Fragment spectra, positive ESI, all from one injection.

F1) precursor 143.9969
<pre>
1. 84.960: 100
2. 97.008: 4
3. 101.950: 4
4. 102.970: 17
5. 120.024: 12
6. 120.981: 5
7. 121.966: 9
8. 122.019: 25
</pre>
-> Reads as inorganic or metal-containing ion. A better scan would help confirm this. Estimated probability 0.78. It comes off at 4.0 min.

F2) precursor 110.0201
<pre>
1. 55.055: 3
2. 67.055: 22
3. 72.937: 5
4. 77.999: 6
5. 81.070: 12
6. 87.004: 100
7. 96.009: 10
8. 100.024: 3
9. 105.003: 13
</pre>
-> Probably not a sample metabolite as such: magnesium adduct ion, MgC2H4N3O+. A better scan would help confirm this. Estimated probability 0.90. It comes off at 4.0 min.

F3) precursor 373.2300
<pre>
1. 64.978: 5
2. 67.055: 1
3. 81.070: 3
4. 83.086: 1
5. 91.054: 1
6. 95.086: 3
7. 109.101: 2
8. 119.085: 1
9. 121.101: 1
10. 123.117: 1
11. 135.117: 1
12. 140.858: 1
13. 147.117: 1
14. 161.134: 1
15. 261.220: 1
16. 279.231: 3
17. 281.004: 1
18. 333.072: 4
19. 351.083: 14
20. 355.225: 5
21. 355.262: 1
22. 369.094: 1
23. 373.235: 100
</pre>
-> By mass alone: 147.117 C11H15+, 135.117 C10H15+, 123.117 C9H15+, 109.101 C8H13+, 95.086 C7H11+, 81.070 C6H9+, 67.055 C5H7+. No confident formula. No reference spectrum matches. It comes off at 4.0 min.

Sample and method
Organism or sample type: Rattus
Acquired on: Q Exactive
Preparation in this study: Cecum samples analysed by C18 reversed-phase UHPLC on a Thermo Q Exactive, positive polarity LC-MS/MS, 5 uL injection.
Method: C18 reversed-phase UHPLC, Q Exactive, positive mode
Material: cecum
Project: SEED - Rat Cecum
Keywords: SEED, CMI, rat, cecum
